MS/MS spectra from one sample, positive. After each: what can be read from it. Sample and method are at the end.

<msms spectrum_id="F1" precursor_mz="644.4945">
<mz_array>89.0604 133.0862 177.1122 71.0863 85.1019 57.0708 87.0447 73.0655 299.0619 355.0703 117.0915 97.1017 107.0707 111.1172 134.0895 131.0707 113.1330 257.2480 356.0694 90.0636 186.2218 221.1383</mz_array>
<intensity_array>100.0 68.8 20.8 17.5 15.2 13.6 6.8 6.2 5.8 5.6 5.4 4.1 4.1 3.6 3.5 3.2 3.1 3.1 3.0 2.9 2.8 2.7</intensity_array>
<ann>"C4H9O2+" "C6H13O3+" "C8H17O4+" "C5H11+" "C6H13+" "C4H9+" "C4H7O2+" "C4H9O+" "" "" "C6H13O2+" "C7H13+" "C4H11O3+" "" "" "" "" "" "" "" "" ""</ann>
</msms>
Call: [M+NH4]+ of C32H66O11; a weak lead is CCCCCCCCCCCCOCCOCCOCCOCCOCCOCCOCCOCCOCCOCCO or something close to it. Likely class: Organooxygen compounds. (p = 0.53). RT = 19.4 min.
Structure candidates for C32H66O11 [M+NH4]+, most likely first: CCCCCCCCCCCCOCCOCCOCCOCCOCCOCCOCCOCCOCCOCCO (0.53); other (0.47)

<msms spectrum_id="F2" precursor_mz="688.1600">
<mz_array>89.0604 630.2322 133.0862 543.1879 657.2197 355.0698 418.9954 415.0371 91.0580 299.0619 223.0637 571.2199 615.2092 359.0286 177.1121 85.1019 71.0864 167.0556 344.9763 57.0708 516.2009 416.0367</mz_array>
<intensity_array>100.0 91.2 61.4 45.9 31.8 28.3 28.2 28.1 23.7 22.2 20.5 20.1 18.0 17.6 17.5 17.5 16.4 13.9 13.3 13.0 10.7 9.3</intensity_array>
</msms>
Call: Reads as siloxane background ion. This scan alone may not settle the call. (p = 0.92). RT = 19.4 min

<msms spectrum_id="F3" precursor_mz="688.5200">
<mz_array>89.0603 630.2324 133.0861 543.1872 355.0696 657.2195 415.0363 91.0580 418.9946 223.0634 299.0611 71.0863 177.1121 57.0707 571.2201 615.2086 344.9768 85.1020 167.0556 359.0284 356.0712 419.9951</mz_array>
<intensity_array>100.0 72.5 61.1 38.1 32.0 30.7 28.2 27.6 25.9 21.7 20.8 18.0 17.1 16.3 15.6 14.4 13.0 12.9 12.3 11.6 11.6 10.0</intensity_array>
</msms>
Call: [M+NH4]+ of C34H70O12; a weak lead is CCCCCCCCCCCCOCCOCCOCCOCCOCCOCCOCCOCCOCCOCCOCCO or something close to it. RT = 19.4 min

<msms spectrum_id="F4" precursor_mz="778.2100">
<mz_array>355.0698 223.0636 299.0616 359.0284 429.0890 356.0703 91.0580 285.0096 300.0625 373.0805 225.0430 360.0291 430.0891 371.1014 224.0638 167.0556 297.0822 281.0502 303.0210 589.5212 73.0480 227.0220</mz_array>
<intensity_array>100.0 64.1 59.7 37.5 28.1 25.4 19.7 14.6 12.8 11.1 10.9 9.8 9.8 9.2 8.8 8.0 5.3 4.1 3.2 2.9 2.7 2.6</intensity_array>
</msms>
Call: Reads as siloxane background ion. (p = 0.95). RT = 19.4 min

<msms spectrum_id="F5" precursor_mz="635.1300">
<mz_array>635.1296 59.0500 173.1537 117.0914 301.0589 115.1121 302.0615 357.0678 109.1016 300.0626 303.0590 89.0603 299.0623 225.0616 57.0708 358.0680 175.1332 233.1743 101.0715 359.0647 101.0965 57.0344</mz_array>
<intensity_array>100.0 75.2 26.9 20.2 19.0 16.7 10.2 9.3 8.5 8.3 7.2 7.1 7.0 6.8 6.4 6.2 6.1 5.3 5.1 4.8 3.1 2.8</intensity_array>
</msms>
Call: By mass alone: 109.1016 C8H13+, 101.0715 C4H9N2O+, 89.0603 C4H9O2+, 59.0500 C3H7O+, 57.0708 C4H9+. RT = 19.4 min

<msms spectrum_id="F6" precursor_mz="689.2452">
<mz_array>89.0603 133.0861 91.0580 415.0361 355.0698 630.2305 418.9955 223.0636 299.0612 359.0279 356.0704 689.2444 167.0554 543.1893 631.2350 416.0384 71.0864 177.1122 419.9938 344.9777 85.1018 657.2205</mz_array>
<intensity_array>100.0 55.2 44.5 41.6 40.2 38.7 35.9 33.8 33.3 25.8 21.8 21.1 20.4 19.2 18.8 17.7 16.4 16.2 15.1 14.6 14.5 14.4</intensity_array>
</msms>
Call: Neutral losses: CH4O to 657.2205, C6H10O4 to 543.1893. By mass alone: 89.0603 C4H9O2+, 85.1018 C6H13+, 71.0864 C5H11+. Often a marker: 89.0603 (polyethylene glycol unit); isomers are possible. RT = 19.4 min

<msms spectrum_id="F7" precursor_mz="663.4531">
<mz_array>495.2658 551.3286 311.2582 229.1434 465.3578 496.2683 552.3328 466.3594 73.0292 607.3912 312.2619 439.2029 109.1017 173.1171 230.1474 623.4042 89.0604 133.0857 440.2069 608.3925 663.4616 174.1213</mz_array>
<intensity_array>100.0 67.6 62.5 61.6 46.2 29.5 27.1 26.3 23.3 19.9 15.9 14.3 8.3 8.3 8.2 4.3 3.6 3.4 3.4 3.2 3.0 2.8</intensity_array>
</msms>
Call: Likely Tris(2,4-di-tert-butylphenyl)phosphate, CC(C)(C)c1ccc(OP(=O)(Oc2ccc(C(C)(C)C)cc2C(C)(C)C)Oc2ccc(C(C)(C)C)cc2C(C)(C)C)c(C(C)(C)C)c1 or a close isomer (C42H63O4P, [M+H]+). RT = 19.4 min

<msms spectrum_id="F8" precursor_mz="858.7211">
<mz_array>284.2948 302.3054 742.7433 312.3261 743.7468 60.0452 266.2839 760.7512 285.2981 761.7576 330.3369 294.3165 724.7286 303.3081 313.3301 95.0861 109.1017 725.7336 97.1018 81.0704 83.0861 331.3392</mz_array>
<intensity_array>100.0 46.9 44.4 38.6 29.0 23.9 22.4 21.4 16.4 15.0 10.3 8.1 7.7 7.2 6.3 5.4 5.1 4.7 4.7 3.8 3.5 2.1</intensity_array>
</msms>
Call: By mass alone: 109.1017 C8H13+, 95.0861 C7H11+, 60.0452 C2H6NO+. RT = 19.4 min

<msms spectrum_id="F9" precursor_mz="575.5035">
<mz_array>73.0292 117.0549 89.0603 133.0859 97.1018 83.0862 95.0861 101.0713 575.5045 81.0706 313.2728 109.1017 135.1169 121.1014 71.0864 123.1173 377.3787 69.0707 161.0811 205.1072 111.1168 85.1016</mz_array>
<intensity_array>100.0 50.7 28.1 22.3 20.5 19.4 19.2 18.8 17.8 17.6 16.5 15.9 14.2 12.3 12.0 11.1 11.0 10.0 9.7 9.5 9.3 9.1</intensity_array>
<ann>"C3H5O2+" "C5H9O3+" "" "" "C7H13+" "C6H11+" "C7H11+" "" "C37H67O4+ precursor" "C6H9+" "" "C8H13+" "C10H15+" "C9H13+" "C5H11+" "C9H15+" "C26H49O+" "C5H9+" "C7H13O4+" "" "C8H15+" "C6H13+"</ann>
</msms>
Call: Best ion formula, uncertain: C37H67O4+. RT = 19.5 min

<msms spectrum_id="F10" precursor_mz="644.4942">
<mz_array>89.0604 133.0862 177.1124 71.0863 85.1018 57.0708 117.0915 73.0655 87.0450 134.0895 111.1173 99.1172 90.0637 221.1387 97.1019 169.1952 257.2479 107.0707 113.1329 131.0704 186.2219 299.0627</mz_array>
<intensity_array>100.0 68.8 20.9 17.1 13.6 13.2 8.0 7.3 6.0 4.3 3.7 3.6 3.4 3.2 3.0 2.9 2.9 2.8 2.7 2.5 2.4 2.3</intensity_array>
<ann>"C4H9O2+" "C6H13O3+" "C8H17O4+" "C5H11+" "C6H13+" "C4H9+" "C6H13O2+" "C4H9O+" "C4H7O2+" "" "" "" "" "" "" "" "" "" "" "" "" ""</ann>
</msms>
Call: [M+NH4]+ of C32H66O11; a weak lead is CCCCCCCCCCCCOCCOCCOCCOCCOCCOCCOCCOCCOCCOCCO or something close to it. Likely class: Organooxygen compounds. (p = 0.54). RT = 19.5 min.
Structure candidates for C32H66O11 [M+NH4]+, most likely first: CCCCCCCCCCCCOCCOCCOCCOCCOCCOCCOCCOCCOCCOCCO (0.54); other (0.46)

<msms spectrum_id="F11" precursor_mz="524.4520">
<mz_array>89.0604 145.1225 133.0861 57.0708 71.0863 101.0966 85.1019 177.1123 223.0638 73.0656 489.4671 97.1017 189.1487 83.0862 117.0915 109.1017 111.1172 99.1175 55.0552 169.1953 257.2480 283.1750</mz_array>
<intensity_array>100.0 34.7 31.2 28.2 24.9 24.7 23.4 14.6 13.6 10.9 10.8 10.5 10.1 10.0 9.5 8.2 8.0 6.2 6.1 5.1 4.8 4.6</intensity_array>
<ann>"" "C8H17O2+" "" "C4H9+" "C5H11+" "C6H13O+" "C6H13+" "" "" "C4H9O+" "" "C7H13+" "C10H21O3+" "C6H11+" "C6H13O2+" "C8H13+" "C8H15+" "C7H15+" "C4H7+" "C12H25+" "C16H33O2+" "C12H27O7+"</ann>
</msms>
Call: [M+NH4]+ of C28H58O7; a weak lead is CCCCCCCCCCCCOCCOCCOCCOCCOCCOCCOCCCC or something close to it. Likely class: Organooxygen compounds. (p = 0.68). RT = 19.5 min.
Structure candidates for C28H58O7 [M+NH4]+, most likely first: CCCCCCCCCCCCOCCOCCOCCOCCOCCOCCOCCCC (0.68); other (0.32)

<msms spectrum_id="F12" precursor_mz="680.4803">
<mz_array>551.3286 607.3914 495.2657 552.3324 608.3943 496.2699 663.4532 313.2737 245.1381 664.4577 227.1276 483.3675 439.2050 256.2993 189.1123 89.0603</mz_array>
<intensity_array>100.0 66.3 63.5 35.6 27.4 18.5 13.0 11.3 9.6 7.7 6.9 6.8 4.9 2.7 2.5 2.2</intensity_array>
<ann>"C34H48O4P+" "C38H56O4P+" "C30H40O4P+" "" "" "" "" "" "" "" "" "" "C26H32O4P+" "" "" ""</ann>
</msms>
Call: Likely Tris(2,4-di-tert-butylphenyl)phosphate, CC(C)(C)c1ccc(OP(=O)(Oc2ccc(C(C)(C)C)cc2C(C)(C)C)Oc2ccc(C(C)(C)C)cc2C(C)(C)C)c(C(C)(C)C)c1 (C42H63O4P, [M+NH4]+). Likely class: Organic phosphoric acids and derivatives. (p = 0.79). RT = 19.5 min.
Structure candidates for C42H63O4P [M+NH4]+, most likely first: Tris(2,4-di-tert-butylphenyl)phosphate, CC(C)(C)c1ccc(OP(=O)(Oc2ccc(C(C)(C)C)cc2C(C)(C)C)Oc2ccc(C(C)(C)C)cc2C(C)(C)C)c(C(C)(C)C)c1 (0.79); other (0.21)

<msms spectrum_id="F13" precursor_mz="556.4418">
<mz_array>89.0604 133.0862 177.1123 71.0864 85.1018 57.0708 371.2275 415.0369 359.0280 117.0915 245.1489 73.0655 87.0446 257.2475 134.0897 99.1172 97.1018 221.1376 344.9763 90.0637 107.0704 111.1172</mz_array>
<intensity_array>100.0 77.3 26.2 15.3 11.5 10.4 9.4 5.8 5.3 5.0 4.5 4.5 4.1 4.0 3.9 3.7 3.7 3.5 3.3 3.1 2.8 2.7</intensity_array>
<ann>"C4H9O2+" "C6H13O3+" "C8H17O4+" "C5H11+" "C6H13+" "C4H9+" "C16H35O9+" "" "" "C6H13O2+" "" "C4H9O+" "C4H7O2+" "" "" "" "" "" "" "" "" ""</ann>
</msms>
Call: [M+NH4]+ of C28H58O9; a weak lead is Octaethylene glycol monododecyl ether, CCCCCCCCCCCCOCCOCCOCCOCCOCCOCCOCCOCCO or something close to it. Likely class: Organooxygen compounds. (p = 0.56). RT = 19.5 min.
Structure candidates for C28H58O9 [M+NH4]+, most likely first: Octaethylene glycol monododecyl ether, CCCCCCCCCCCCOCCOCCOCCOCCOCCOCCOCCOCCO (0.56); other (0.44)

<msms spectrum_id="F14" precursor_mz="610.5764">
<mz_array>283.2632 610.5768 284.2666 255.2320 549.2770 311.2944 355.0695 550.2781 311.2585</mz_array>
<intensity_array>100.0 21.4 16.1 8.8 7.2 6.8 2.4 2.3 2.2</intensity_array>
<ann>"C18H35O2+" "C38H76NO4+ precursor" "" "C16H31O2+" "" "C20H39O2+" "" "" ""</ann>
</msms>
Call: Best ion formula, uncertain: C38H76NO4+. (p = 0.82). RT = 19.5 min.
Structure candidates for C38H76NO4 [M]+, most likely first: bis(2-hexadecanoyloxyethyl)-dimethylazanium, CCCCCCCCCCCCCCCC(=O)OCC[N+](C)(C)CCOC(=O)CCCCCCCCCCCCCCC (0.36); other (0.64)

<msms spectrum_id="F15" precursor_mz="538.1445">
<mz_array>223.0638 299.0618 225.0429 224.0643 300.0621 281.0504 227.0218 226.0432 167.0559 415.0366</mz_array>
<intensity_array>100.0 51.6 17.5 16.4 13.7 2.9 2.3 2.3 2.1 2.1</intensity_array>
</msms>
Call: Reads as siloxane background ion. (p = 0.95). RT = 19.5 min

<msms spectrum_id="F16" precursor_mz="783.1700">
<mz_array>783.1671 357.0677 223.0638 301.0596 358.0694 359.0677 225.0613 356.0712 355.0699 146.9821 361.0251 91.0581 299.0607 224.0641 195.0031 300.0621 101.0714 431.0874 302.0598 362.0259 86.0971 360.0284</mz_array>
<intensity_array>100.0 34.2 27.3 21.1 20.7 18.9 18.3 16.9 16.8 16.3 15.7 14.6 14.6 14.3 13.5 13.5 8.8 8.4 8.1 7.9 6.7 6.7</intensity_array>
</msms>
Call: By mass alone: 101.0714 C4H9N2O+, 86.0971 C5H12N+. RT = 19.5 min

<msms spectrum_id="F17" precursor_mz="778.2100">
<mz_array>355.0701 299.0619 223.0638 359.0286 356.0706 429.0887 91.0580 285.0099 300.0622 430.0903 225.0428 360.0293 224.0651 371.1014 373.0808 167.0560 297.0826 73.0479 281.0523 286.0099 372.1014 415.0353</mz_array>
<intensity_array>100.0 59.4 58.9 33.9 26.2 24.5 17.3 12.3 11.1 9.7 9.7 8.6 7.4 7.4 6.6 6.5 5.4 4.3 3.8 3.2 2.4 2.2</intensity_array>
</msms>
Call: Reads as siloxane background ion. (p = 0.95). RT = 19.5 min

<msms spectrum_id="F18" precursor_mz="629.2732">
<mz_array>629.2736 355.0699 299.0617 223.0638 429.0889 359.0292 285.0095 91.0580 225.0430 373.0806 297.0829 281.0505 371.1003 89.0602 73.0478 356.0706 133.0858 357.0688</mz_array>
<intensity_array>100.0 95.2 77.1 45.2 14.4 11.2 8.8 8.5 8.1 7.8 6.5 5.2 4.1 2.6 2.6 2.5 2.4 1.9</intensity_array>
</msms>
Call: Reads as siloxane background ion. (p = 0.95). RT = 19.5 min

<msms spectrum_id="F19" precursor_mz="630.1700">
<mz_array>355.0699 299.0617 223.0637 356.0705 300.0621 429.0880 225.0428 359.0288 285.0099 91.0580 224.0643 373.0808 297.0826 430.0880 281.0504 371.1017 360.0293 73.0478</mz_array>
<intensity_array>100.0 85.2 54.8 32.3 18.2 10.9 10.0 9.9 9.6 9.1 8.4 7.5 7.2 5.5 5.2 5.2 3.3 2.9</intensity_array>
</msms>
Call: Reads as siloxane background ion. (p = 0.95). RT = 19.5 min

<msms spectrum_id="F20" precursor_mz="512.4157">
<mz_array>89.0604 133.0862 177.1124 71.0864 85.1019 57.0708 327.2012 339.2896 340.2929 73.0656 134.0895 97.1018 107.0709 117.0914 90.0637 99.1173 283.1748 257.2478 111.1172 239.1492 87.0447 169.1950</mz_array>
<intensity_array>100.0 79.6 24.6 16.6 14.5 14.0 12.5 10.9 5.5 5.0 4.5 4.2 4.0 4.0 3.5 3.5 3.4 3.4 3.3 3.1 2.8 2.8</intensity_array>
<ann>"C4H9O2+" "C6H13O3+" "C8H17O4+" "C5H11+" "C6H13+" "C4H9+" "C14H31O8+" "" "" "C4H9O+" "" "C7H13+" "C4H11O3+" "" "" "" "" "" "" "" "" ""</ann>
</msms>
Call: [M+NH4]+ of C26H54O8; a weak lead is Dodecylheptaglycol, CCCCCCCCCCCCOCCOCCOCCOCCOCCOCCOCCO or something close to it. Likely class: Organooxygen compounds. (p = 0.68). RT = 19.5 min.
Structure candidates for C26H54O8 [M+NH4]+, most likely first: Dodecylheptaglycol, CCCCCCCCCCCCOCCOCCOCCOCCOCCOCCOCCO (0.68); other (0.32)

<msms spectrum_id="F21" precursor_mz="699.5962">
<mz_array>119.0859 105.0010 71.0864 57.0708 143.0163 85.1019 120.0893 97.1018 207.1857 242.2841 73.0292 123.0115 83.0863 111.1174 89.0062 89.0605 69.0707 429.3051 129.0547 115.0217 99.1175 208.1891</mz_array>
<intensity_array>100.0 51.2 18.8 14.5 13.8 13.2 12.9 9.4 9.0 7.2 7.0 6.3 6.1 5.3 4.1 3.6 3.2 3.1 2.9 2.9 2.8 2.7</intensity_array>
<ann>"C9H11+" "C3H5O2S+" "C5H11+" "C4H9+" "C6H7O2S+" "C6H13+" "" "C7H13+" "" "" "C3H5O2+" "C3H7O3S+" "C6H11+" "C8H15+" "C3H5OS+" "" "" "" "" "" "" ""</ann>
</msms>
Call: Best ion formula, uncertain: C42H83O5S+. (p = 0.52). RT = 19.5 min.
Structure candidates for C42H82O5S [M+H]+, most likely first: octadecyl 3-(3-octadecoxy-3-oxopropyl)sulfinylpropanoate, CCCCCCCCCCCCCCCCCCOC(=O)CCS(=O)CCC(=O)OCCCCCCCCCCCCCCCCCC (0.15); CCCCCCCCCCCCCCCCCCOC(=O)CCSCCC(=O)OCCCCCCCCCCCCCCCCCCO (in silico) (0.05); other (0.80)

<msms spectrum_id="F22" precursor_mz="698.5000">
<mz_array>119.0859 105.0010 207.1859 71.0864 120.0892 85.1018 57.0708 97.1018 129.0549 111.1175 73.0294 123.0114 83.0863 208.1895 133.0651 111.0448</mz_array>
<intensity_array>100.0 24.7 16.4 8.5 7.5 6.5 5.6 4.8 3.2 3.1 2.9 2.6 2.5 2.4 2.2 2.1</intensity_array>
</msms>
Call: By mass alone: 119.0859 C9H11+, 85.1018 C6H13+, 71.0864 C5H11+, 57.0708 C4H9+. RT = 19.6 min

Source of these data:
Sample origin: Nostoc punctiforme
Acquired on: Q Exactive
Preparation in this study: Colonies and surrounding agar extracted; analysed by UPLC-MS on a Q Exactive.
Genotype: wild type
Extract: colony and surrounding agar
Strain: ATCC 29133 (PCC 73102)
Title: Nostoc punctiforme ATCC 29133
